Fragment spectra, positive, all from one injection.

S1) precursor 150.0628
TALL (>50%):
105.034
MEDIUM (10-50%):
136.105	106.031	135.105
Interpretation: [M+H]+ of C9H8O2; best candidate, uncertain: Cinnamic acid, O=C(O)C=Cc1ccccc1. The selected precursor is its M+1 isotope peak. Retention 1.8 min.

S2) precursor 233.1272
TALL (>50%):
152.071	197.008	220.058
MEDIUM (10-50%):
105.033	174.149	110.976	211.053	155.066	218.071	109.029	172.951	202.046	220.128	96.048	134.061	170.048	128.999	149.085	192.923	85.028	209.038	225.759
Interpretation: Best ion formula, uncertain: C11H18N2NaO2+. Another ion of the same compound would help confirm this. Retention 1.9 min.

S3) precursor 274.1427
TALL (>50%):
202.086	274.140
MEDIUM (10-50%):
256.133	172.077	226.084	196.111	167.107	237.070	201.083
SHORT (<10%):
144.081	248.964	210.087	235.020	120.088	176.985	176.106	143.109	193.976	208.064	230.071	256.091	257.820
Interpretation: Neutral losses: H2O to 256.133. Formula candidates: C16H20NO3+, score 0.84. Top candidate: [M+H]+ of C16H19NO3. If C16H20NO3+: peaks explained: 256.133 C16H18NO2+, 202.086 C12H12NO2+, 196.111 C14H14N+, 167.107 C10H15O2+, 144.081 C10H10N+. Retention 2.3 min.

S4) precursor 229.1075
TALL (>50%):
149.060 [C9H9O2+ (loss of C2H8O3)]
MEDIUM (10-50%):
229.111	105.032	211.096 [C11H15O4+ (loss of H2O)]	77.038 [C6H5+]
SHORT (<10%):
186.106	215.025	145.056	225.063	150.066	198.080	109.033	175.079	192.111	141.090 [C8H13O2+ (loss of C3H4O3)]	193.147	159.091	160.974	177.101	181.099	218.072	202.083
Interpretation: Best ion formula, uncertain: C11H17O5+. Another ion of the same compound would help confirm this. Retention 3.2 min.

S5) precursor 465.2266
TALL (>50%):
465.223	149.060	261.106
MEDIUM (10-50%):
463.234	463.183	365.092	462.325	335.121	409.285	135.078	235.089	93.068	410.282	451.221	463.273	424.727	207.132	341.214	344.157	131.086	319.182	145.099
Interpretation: Best ion formula, uncertain: C26H34NaO6+. Another ion of the same compound would help confirm this. Some main peaks are unassigned, so the spectrum may be mixed. Retention 4.4 min.

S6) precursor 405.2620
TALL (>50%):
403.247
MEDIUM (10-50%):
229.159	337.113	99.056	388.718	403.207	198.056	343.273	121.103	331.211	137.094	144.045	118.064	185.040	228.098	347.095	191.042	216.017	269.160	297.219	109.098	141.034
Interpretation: Fragments with one fitting formula: 118.064 C8H8N+, 99.056 C4H7N2O+. Retention 4.5 min.

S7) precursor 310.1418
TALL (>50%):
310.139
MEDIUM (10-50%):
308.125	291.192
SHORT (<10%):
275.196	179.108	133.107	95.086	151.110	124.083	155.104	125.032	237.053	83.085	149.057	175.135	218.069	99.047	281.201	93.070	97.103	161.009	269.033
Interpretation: Fragments with one fitting formula: 95.086 C7H11+, 93.070 C7H9+, 83.085 C6H11+. Retention 4.8 min.

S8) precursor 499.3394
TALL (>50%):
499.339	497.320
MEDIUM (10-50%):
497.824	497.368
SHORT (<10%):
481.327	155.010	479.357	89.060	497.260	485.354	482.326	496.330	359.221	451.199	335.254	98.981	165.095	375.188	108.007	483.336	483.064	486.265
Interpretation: Neutral losses: H2O to 481.327. Fragments with one fitting formula: 89.060 C4H9O2+. Retention 6.3 min.

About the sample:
Organism or sample type: Homo sapiens
MS platform: maXis
Sample: material: feces
Study: Danone fermentation study
Tags: fecal, fermentation, fermented foods
